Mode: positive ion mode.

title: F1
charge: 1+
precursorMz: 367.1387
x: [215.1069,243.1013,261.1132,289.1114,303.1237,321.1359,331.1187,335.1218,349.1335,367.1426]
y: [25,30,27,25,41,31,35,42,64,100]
Mass differences fit 2 H2O to 331.1187, CH2O2 + H2O to 303.1237. Formula: undetermined. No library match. Observed at 256 s.

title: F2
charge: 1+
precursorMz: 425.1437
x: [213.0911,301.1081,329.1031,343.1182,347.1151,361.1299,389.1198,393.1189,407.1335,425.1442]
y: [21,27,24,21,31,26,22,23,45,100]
Ion C20H25O10+, likely [M+H]+ of C20H24O10; structure open. Observed at 257 s.
Peak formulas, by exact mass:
m/z 425.1442 C20H25O10+ precursor
m/z 407.1335 C20H23O9+ (H2O lost)
m/z 393.1189 C19H21O9+ (CH4O lost)
m/z 343.1182 C19H19O6+ (CH6O4 lost)
m/z 213.0911 C14H13O2+

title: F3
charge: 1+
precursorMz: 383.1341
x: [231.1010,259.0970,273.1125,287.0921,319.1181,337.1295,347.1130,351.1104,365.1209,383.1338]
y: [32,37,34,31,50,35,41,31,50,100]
Ion C18H23O9+, likely [M+H]+ of C18H22O9; structure open. Observed at 257 s.
Peak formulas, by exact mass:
m/z 383.1338 C18H23O9+ precursor
m/z 347.1130 C18H19O7+ (2 H2O lost)
m/z 319.1181 C17H19O6+ (CH2O2 + H2O lost)
m/z 287.0921 C16H15O5+ (C2H8O4 lost)
m/z 273.1125 C16H17O4+
m/z 259.0970 C15H15O4+
m/z 231.1010 C14H15O3+

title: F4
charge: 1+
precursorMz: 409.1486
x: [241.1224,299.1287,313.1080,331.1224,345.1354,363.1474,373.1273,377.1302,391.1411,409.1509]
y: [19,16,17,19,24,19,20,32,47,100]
Ion C20H25O9+, likely [M+H]+ of C20H24O9; structure open. Observed at 259 s.
Peak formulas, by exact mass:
m/z 409.1509 C20H25O9+ precursor
m/z 373.1273 C20H21O7+ (2 H2O lost)
m/z 313.1080 C18H17O5+ (C2H8O4 lost)
m/z 299.1287 C18H19O4+
m/z 241.1224 C16H17O2+

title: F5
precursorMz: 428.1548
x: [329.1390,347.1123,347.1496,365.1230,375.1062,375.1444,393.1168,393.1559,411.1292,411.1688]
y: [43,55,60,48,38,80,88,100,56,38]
Ion C19H26NO10+, likely [M+NH4]+ of C19H22O10; structure open. Observed at 259 s.
Peak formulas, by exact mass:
m/z 411.1292 C19H23O10+ (NH3 lost)
m/z 393.1168 C19H21O9+ (H2O + NH3 lost)
m/z 365.1230 C18H21O8+ (CH5NO2 lost)
m/z 347.1123 C18H19O7+ (CH7NO3 lost)

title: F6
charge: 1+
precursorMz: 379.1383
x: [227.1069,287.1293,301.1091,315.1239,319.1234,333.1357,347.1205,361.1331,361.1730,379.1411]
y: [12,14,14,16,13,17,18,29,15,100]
Formula: undetermined. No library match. Observed at 260 s.

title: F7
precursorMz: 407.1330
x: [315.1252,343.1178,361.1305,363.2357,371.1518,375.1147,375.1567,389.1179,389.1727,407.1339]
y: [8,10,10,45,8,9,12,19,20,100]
Best ion formula, uncertain: C20H23O9+. Observed at 260 s.

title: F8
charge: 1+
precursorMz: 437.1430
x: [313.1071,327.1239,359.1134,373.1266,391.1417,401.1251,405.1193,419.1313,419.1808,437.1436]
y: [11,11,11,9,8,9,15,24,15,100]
Best ion formula, uncertain: C21H25O10+. This scan alone may not settle the call. Observed at 261 s.

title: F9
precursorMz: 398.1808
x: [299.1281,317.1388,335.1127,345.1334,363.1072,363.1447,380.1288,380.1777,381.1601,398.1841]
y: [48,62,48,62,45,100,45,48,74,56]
Mass differences fit H2O + NH3 to 363.1447. Formula: undetermined. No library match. Observed at 261 s.

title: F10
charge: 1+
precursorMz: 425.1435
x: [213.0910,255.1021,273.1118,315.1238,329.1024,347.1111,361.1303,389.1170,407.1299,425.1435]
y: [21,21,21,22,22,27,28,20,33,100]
Ion C20H25O10+, likely [M+H]+ of C20H24O10; structure open. Observed at 263 s.
Peak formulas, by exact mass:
m/z 425.1435 C20H25O10+ precursor
m/z 329.1024 C18H17O6+ (C2H8O4 lost)
m/z 273.1118 C16H17O4+
m/z 255.1021 C16H15O3+
m/z 213.0910 C14H13O2+

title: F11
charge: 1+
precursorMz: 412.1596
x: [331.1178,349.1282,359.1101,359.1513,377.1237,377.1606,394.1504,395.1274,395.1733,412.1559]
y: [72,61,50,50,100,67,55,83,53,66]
Mass differences fit H2O to 394.1504, H2O + NH3 to 377.1237. Formula: undetermined. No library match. Observed at 264 s.

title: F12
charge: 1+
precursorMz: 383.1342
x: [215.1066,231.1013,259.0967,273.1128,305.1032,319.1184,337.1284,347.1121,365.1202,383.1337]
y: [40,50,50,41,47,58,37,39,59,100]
Ion C18H23O9+, likely [M+H]+ of C18H22O9; structure open. Observed at 265 s.
Peak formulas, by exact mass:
m/z 383.1337 C18H23O9+ precursor
m/z 347.1121 C18H19O7+ (2 H2O lost)
m/z 337.1284 C17H21O7+ (CH2O2 lost)
m/z 319.1184 C17H19O6+ (CH2O2 + H2O lost)
m/z 273.1128 C16H17O4+
m/z 259.0967 C15H15O4+
m/z 231.1013 C14H15O3+
m/z 215.1066 C14H15O2+

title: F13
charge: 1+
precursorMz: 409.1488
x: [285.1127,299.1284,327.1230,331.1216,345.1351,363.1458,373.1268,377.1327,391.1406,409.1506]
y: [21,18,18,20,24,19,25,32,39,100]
Ion C20H25O9+, likely [M+H]+ of C20H24O9; structure open. Observed at 265 s.
Peak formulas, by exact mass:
m/z 409.1506 C20H25O9+ precursor
m/z 327.1230 C19H19O5+ (CH6O4 lost)
m/z 299.1284 C18H19O4+
m/z 285.1127 C17H17O4+

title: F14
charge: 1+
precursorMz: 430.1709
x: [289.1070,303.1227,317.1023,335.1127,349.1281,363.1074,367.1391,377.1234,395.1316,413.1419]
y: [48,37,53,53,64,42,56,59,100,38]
Composition C19H28NO10+; not identified further. Observed at 265 s.
Peak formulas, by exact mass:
m/z 377.1234 C19H21O8+ (2 H2O + NH3 lost)
m/z 367.1391 C18H23O8+ (CH5NO2 lost)
m/z 363.1074 C18H19O8+ (CH9NO2 lost)
m/z 349.1281 C18H21O7+ (CH7NO3 lost)
m/z 335.1127 C17H19O7+ (C2H9NO3 lost)
m/z 317.1023 C17H17O6+
m/z 303.1227 C17H19O5+
m/z 289.1070 C16H17O5+

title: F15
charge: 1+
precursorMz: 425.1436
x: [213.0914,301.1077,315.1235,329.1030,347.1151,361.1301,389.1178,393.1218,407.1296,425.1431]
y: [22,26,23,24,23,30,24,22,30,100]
Ion C20H25O10+, likely [M+H]+ of C20H24O10; structure open. Observed at 269 s.
Peak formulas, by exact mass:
m/z 425.1431 C20H25O10+ precursor
m/z 315.1235 C18H19O5+
m/z 301.1077 C17H17O5+
m/z 213.0914 C14H13O2+

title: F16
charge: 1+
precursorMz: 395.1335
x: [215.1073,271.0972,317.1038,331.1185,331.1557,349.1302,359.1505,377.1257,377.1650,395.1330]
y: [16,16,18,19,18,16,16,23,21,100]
Ion C19H23O9+, likely [M+H]+ of C19H22O9; structure open. Observed at 269 s.
Peak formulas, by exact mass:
m/z 395.1330 C19H23O9+ precursor
m/z 331.1185 C18H19O6+ (CH2O2 + H2O lost)
m/z 271.0972 C16H15O4+
m/z 215.1073 C14H15O2+

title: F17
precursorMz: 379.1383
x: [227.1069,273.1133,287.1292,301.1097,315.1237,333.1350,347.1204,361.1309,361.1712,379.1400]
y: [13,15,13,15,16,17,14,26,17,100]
Best ion formula, uncertain: C19H23O8+. Observed at 271 s.
Peak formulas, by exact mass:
m/z 379.1400 C19H23O8+ precursor
m/z 227.1069 C15H15O2+

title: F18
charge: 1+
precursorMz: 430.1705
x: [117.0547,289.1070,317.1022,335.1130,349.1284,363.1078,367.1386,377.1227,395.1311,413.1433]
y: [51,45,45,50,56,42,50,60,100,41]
Ion C19H28NO10+, likely [M+NH4]+ of C19H24O10; structure open. Observed at 271 s.
Peak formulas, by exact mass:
m/z 413.1433 C19H25O10+ (NH3 lost)
m/z 377.1227 C19H21O8+ (2 H2O + NH3 lost)
m/z 367.1386 C18H23O8+ (CH5NO2 lost)
m/z 363.1078 C18H19O8+ (CH9NO2 lost)
m/z 349.1284 C18H21O7+ (CH7NO3 lost)
m/z 335.1130 C17H19O7+ (C2H9NO3 lost)
m/z 317.1022 C17H17O6+
m/z 289.1070 C16H17O5+
m/z 117.0547 C5H9O3+

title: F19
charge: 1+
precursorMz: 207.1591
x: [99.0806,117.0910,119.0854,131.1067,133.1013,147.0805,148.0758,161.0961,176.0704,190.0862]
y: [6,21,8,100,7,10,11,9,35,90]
Ion C10H23O4+, likely [M+H]+ of C10H22O4; structure open. Observed at 273 s.

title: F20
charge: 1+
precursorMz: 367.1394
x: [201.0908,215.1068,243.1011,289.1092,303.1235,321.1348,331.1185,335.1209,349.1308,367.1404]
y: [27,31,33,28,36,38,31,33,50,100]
Ion C18H23O8+, likely [M+H]+ of C18H22O8; structure open. Observed at 274 s.
Peak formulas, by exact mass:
m/z 367.1404 C18H23O8+ precursor
m/z 331.1185 C18H19O6+ (2 H2O lost)
m/z 303.1235 C17H19O5+ (CH2O2 + H2O lost)
m/z 243.1011 C15H15O3+
m/z 215.1068 C14H15O2+
m/z 201.0908 C13H13O2+

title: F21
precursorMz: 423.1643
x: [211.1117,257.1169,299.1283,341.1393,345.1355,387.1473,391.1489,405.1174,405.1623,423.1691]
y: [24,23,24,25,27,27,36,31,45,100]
Best ion formula, uncertain: C21H27O9+. Observed at 274 s.
Peak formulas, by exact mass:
m/z 423.1691 C21H27O9+ precursor
m/z 299.1283 C18H19O4+
m/z 257.1169 C16H17O3+
m/z 211.1117 C15H15O+

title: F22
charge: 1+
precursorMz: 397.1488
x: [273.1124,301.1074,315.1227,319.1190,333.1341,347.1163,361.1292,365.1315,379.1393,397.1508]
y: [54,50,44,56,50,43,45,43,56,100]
Ion C19H25O9+, likely [M+H]+ of C19H24O9; structure open. Observed at 275 s.
Peak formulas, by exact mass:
m/z 397.1508 C19H25O9+ precursor
m/z 379.1393 C19H23O8+ (H2O lost)
m/z 333.1341 C18H21O6+ (CH2O2 + H2O lost)
m/z 315.1227 C18H19O5+ (CH6O4 lost)
m/z 301.1074 C17H17O5+ (C2H8O4 lost)
m/z 273.1124 C16H17O4+

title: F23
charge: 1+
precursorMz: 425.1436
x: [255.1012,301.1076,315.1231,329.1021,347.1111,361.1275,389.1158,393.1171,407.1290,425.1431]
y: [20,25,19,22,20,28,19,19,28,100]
Ion C20H25O10+, likely [M+H]+ of C20H24O10; structure open. Observed at 275 s.
Peak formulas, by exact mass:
m/z 425.1431 C20H25O10+ precursor
m/z 393.1171 C19H21O9+ (CH4O lost)
m/z 361.1275 C19H21O7+ (CH2O2 + H2O lost)
m/z 329.1021 C18H17O6+ (C2H8O4 lost)
m/z 315.1231 C18H19O5+
m/z 301.1076 C17H17O5+
m/z 255.1012 C16H15O3+

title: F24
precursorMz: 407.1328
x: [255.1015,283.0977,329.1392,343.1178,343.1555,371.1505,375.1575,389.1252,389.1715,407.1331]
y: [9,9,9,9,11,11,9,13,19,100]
Best ion formula, uncertain: C20H23O9+. This ion alone may not settle the call. Observed at 275 s.
Peak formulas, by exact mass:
m/z 407.1331 C20H23O9+ precursor
m/z 343.1178 C19H19O6+ (CH2O2 + H2O lost)
m/z 329.1392 C19H21O5+ (CH2O4 lost)
m/z 255.1015 C16H15O3+

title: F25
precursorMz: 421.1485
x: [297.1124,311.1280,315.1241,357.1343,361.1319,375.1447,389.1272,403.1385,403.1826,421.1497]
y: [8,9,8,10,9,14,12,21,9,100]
Best ion formula, uncertain: C21H25O9+. This scan alone may not settle the call. Observed at 275 s.
Peak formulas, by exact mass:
m/z 421.1497 C21H25O9+ precursor
m/z 403.1385 C21H23O8+ (H2O lost)
m/z 375.1447 C20H23O7+ (CH2O2 lost)
m/z 311.1280 C19H19O4+
m/z 297.1124 C18H17O4+

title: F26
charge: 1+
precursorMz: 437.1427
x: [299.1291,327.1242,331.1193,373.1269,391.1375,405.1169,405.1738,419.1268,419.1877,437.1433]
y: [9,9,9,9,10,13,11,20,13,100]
Best ion formula, uncertain: C21H25O10+. May be an in-source fragment. Observed at 276 s.
Peak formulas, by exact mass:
m/z 437.1433 C21H25O10+ precursor
m/z 405.1169 C20H21O9+ (CH4O lost)

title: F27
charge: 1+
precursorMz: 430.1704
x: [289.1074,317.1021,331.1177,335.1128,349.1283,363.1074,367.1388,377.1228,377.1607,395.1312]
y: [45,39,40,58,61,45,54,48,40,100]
Ion C19H28NO10+, likely [M+NH4]+ of C19H24O10; structure open. Observed at 277 s.
Peak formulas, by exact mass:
m/z 377.1228 C19H21O8+ (2 H2O + NH3 lost)
m/z 367.1388 C18H23O8+ (CH5NO2 lost)
m/z 363.1074 C18H19O8+ (CH9NO2 lost)
m/z 349.1283 C18H21O7+ (CH7NO3 lost)
m/z 335.1128 C17H19O7+ (C2H9NO3 lost)
m/z 331.1177 C18H19O6+ (CH9NO4 lost)
m/z 317.1021 C17H17O6+
m/z 289.1074 C16H17O5+

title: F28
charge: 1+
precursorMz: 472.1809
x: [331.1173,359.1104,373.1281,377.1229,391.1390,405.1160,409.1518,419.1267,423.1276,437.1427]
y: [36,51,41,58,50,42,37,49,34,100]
Ion C21H30NO11+, likely [M+NH4]+ of C21H26O11; structure open. Observed at 278 s.
Peak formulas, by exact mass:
m/z 423.1276 C20H23O10+ (CH7NO lost)
m/z 391.1390 C20H23O8+ (CH7NO3 lost)
m/z 377.1229 C19H21O8+ (C2H9NO3 lost)
m/z 373.1281 C20H21O7+ (CH9NO4 lost)
m/z 331.1173 C18H19O6+

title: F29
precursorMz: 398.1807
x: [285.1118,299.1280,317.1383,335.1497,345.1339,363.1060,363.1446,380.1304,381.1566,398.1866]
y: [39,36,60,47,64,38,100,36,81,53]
Mass differences fit H2O + NH3 to 363.1446. Formula: undetermined. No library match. Observed at 278 s.

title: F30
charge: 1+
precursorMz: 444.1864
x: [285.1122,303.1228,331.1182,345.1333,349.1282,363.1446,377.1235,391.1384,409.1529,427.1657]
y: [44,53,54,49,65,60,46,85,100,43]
Ion C20H30NO10+, likely [M+NH4]+ of C20H26O10; structure open. Observed at 279 s.
Peak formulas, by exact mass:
m/z 391.1384 C20H23O8+ (2 H2O + NH3 lost)
m/z 377.1235 C19H21O8+ (CH9NO2 lost)
m/z 363.1446 C19H23O7+ (CH7NO3 lost)
m/z 349.1282 C18H21O7+ (C2H9NO3 lost)
m/z 345.1333 C19H21O6+ (CH9NO4 lost)
m/z 331.1182 C18H19O6+
m/z 303.1228 C17H19O5+
m/z 285.1122 C17H17O4+

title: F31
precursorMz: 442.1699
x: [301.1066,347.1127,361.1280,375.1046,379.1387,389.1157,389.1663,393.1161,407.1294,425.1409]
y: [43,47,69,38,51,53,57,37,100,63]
Ion C20H28NO10+, likely [M+NH4]+ of C20H24O10; structure open. Observed at 280 s.
Peak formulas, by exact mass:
m/z 379.1387 C19H23O8+ (CH5NO2 lost)
m/z 361.1280 C19H21O7+ (CH7NO3 lost)
m/z 347.1127 C18H19O7+ (C2H9NO3 lost)
m/z 301.1066 C17H17O5+

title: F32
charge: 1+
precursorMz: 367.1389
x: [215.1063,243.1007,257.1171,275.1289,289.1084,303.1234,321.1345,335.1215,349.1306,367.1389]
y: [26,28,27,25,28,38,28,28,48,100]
Ion C18H23O8+, likely [M+H]+ of C18H22O8; structure open. Observed at 280 s.
Peak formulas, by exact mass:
m/z 367.1389 C18H23O8+ precursor
m/z 303.1234 C17H19O5+ (CH2O2 + H2O lost)
m/z 257.1171 C16H17O3+
m/z 243.1007 C15H15O3+
m/z 215.1063 C14H15O2+

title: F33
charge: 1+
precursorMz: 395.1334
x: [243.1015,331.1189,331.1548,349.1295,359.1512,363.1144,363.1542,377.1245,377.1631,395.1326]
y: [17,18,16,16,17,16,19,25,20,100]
Ion C19H23O9+, likely [M+H]+ of C19H22O9; structure open. Observed at 280 s.
Peak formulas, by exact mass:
m/z 395.1326 C19H23O9+ precursor
m/z 243.1015 C15H15O3+

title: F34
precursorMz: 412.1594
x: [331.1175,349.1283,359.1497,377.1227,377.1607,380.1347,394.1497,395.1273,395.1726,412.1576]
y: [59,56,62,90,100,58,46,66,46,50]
Mass differences fit H2O to 394.1497, H2O + NH3 to 377.1227. Formula: undetermined. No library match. Observed at 281 s.

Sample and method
Source given for the study: environmental samples
MS platform: Q Exactive
Preparation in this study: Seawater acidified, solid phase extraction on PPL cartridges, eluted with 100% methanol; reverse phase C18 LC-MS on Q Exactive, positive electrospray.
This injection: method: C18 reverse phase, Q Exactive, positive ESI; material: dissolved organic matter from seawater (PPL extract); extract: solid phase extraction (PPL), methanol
Title: Lab ETNP 2017 and 2018
Keywords: DOM, marine metabolomes
MassIVE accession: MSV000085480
